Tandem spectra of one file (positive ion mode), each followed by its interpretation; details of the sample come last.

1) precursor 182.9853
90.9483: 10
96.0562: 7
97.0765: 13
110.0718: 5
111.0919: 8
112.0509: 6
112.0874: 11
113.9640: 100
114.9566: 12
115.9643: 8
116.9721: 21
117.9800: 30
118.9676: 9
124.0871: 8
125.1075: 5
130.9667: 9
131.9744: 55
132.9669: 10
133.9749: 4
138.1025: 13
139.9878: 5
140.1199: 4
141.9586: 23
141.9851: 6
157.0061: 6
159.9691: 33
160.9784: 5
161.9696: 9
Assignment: Likely inorganic or metal-containing ion. Estimated probability 0.80. Elutes at 454 s.

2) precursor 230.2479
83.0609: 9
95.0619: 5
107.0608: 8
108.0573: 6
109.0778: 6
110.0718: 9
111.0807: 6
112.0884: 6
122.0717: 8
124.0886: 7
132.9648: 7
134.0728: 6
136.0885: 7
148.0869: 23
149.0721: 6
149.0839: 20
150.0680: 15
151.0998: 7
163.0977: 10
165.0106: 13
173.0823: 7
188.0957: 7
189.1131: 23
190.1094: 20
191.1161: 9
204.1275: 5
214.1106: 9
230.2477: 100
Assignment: Best ion formula, uncertain: C14H32NO+. A better scan would help confirm this. Elutes at 455 s.

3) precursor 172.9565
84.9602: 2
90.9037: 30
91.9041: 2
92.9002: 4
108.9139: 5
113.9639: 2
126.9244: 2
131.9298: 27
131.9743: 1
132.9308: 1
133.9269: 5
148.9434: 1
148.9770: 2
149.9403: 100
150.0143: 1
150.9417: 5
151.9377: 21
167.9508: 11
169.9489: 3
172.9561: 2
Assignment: Likely inorganic or metal-containing ion. Estimated probability 0.80. Elutes at 469 s.

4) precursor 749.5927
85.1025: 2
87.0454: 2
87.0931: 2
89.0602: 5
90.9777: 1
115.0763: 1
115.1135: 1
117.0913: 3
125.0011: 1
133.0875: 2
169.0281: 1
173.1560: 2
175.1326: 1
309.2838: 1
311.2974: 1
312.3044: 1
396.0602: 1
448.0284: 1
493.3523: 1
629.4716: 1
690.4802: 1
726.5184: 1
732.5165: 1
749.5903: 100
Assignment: Low-mass fragments fit 117.0913 C6H13O2+, 115.0763 C6H11O2+, 89.0602 C4H9O2+. Often a marker: 89.0602 (polyethylene glycol unit); isomers are possible. No confident formula. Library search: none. Elutes at 452 s.

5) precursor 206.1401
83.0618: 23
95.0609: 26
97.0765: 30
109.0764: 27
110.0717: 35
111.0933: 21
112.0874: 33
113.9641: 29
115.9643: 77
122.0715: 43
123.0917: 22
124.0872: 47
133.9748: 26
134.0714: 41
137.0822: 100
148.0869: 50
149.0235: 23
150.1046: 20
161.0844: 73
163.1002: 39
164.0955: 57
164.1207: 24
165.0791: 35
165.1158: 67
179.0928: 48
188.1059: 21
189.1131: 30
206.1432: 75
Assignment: Losses from the precursor: NH3 to 189.1131. Low-mass fragments fit 148.0869 C8H10N3+, 109.0764 C6H9N2+, 97.0765 C5H9N2+. No confident formula. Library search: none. Elutes at 451 s.

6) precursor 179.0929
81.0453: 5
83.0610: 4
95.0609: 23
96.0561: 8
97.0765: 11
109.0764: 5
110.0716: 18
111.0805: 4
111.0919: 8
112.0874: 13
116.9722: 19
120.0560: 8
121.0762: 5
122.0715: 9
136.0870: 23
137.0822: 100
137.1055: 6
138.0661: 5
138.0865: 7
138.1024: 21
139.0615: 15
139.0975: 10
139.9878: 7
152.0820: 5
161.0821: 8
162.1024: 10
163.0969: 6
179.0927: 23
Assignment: Losses from the precursor: C2H2O to 137.0822, HNCO to 136.0870. Main product ions: 139.0615 C5H7N4O+, 137.0822 C6H9N4+, 136.0870 C7H10N3+, 112.0874 C5H10N3+, 110.0716 C5H8N3+, 95.0609 C5H7N2+. Likely formula C8H10N4O ([M+H]+, ion C8H11N4O+). Estimated probability 0.83. Elutes at 450 s.

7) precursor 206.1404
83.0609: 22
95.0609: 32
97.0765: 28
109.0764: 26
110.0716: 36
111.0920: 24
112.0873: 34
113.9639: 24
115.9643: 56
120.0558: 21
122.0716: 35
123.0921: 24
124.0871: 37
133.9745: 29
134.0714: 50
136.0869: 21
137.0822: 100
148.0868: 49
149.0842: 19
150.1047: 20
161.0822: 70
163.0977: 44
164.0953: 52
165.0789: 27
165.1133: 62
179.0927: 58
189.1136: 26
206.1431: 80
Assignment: Losses from the precursor: NH3 to 189.1136, C2H7N to 161.0822. Ranked ion formulas (unconfirmed): C10H16N5+ 0.74. Assuming C10H16N5+: fragments: 165.1133 C8H13N4+, 161.0822 C8H9N4+, 137.0822 C6H9N4+, 134.0714 C7H8N3+. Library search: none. Elutes at 457 s.

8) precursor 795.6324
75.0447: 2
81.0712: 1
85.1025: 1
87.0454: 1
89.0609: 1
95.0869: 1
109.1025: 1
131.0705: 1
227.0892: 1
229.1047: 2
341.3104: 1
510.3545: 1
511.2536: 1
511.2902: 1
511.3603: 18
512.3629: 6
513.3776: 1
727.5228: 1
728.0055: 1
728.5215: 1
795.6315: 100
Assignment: Peaks explained: 511.3603 C27H52NaO7+, 229.1047 C9H18NaO5+, 227.0892 C9H16NaO5+, 75.0447 C3H7O2+. Likely formula C45H88O9 ([M+Na]+, ion C45H88NaO9+). Estimated probability 0.86. Elutes at 458 s.
Ranked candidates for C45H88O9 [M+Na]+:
  CCCCCCCCCCCCCCCCCC(=O)OCC(O)COCC(O)COCC(O)COC(=O)CCCCCCCCCCCCCCCCC (8%)
  CCCCCCCCC(C)CCCCCCCC(=O)OCC(O)COCC(O)COCC(O)COC(=O)CCCCCCCC(C)CCCCCCCC (3%)
  other (89%)

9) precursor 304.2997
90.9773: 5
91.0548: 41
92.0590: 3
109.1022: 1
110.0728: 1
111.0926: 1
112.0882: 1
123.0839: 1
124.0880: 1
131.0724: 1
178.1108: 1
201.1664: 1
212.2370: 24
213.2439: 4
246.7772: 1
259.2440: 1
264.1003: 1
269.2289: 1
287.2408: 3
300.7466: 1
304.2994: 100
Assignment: Ion formula C21H38N+; adduct and structure open. A better scan would help confirm this. Estimated probability 0.98. Elutes at 457 s.

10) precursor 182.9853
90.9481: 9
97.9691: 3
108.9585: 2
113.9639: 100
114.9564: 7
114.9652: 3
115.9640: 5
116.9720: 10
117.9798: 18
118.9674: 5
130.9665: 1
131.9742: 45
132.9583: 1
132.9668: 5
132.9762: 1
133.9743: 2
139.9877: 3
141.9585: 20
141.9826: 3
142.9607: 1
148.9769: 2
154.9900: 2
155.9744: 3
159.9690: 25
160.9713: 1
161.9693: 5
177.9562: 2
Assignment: Likely inorganic or metal-containing ion. Estimated probability 0.80. Elutes at 467 s.

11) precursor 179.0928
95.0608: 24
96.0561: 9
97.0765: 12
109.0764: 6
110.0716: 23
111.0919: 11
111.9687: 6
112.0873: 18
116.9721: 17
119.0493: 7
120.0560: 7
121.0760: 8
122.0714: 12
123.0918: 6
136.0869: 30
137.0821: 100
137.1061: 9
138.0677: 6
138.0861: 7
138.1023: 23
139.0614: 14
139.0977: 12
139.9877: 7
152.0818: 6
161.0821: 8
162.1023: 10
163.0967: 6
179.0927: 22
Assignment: Losses from the precursor: C2H2O to 137.0821, HNCO to 136.0869. Likely formula C8H10N4O ([M+H]+, ion C8H11N4O+). Estimated probability 0.83. Elutes at 462 s.

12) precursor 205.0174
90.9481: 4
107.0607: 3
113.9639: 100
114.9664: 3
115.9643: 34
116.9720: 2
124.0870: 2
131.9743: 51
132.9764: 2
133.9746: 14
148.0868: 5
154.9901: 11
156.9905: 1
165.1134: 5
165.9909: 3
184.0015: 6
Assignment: Likely inorganic or metal-containing ion. Estimated probability 0.80. Elutes at 468 s.

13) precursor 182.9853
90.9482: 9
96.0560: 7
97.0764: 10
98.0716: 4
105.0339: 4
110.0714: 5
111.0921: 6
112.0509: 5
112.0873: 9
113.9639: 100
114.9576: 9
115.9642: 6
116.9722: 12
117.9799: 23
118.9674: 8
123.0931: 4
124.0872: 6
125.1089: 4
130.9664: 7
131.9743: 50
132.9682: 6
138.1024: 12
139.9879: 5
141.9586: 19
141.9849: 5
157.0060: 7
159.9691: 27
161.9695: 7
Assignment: Likely inorganic or metal-containing ion. Estimated probability 0.80. Elutes at 460 s.

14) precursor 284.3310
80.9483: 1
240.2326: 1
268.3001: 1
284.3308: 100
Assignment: Ion formula C19H42N+; adduct and structure open. Elutes at 459 s.

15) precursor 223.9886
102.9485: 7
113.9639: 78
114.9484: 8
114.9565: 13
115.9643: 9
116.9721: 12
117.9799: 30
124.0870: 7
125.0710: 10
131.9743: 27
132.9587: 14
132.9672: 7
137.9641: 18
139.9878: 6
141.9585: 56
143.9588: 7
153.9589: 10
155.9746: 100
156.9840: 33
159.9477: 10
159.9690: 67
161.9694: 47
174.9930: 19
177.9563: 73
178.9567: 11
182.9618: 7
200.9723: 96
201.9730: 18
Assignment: Likely inorganic or metal-containing ion. Estimated probability 0.80. Elutes at 468 s.

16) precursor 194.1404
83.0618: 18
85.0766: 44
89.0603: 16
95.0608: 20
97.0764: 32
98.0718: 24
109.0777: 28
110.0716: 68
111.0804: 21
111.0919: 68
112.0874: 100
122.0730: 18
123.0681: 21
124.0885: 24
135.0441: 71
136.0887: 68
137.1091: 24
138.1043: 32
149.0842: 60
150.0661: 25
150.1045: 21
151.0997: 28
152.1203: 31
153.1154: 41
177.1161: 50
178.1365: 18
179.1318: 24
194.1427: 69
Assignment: Low-mass fragments fit 111.0919 C6H11N2+, 97.0764 C5H9N2+, 85.0766 C4H9N2+. No confident formula. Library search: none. Elutes at 457 s.

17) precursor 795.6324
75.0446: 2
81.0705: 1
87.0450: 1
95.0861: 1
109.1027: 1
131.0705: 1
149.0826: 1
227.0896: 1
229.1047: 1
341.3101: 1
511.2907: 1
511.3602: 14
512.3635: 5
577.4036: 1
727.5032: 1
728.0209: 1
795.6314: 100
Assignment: Fragment formulas: 511.3602 C27H52NaO7+, 229.1047 C9H18NaO5+, 227.0896 C9H16NaO5+, 75.0446 C3H7O2+. Likely formula C45H88O9 ([M+Na]+, ion C45H88NaO9+). Class: Glycerolipids. Estimated probability 0.85. Elutes at 452 s.
Ranked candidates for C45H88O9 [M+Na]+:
  CCCCCCCCCCCCCCCCCC(=O)OCC(O)COCC(O)COCC(O)COC(=O)CCCCCCCCCCCCCCCCC (7%)
  CCCCCCCCC(C)CCCCCCCC(=O)OCC(O)COCC(O)COCC(O)COC(=O)CCCCCCCC(C)CCCCCCCC (3%)
  other (90%)

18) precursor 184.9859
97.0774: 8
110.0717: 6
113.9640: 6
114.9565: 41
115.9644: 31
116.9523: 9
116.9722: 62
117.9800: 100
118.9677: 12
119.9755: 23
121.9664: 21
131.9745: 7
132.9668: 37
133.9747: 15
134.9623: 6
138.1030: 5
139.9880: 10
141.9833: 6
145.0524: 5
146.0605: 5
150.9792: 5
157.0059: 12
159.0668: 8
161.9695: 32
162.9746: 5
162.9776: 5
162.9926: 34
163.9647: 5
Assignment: Likely inorganic or metal-containing ion. Estimated probability 0.80. Elutes at 451 s.

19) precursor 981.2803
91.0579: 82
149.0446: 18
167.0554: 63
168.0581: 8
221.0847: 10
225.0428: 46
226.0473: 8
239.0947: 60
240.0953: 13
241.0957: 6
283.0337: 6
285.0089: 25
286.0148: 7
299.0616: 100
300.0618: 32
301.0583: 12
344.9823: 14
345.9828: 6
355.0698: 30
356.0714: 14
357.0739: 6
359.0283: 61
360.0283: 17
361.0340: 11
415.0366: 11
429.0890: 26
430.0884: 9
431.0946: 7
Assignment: Likely siloxane background ion. Estimated probability 0.95. Elutes at 450 s.

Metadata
Listed for the study as a whole: Homo sapiens, environmental samples
MS platform: Orbitrap (Q-Exactive)
Preparation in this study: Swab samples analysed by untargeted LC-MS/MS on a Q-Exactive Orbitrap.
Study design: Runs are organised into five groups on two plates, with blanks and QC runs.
Sample: material: swab
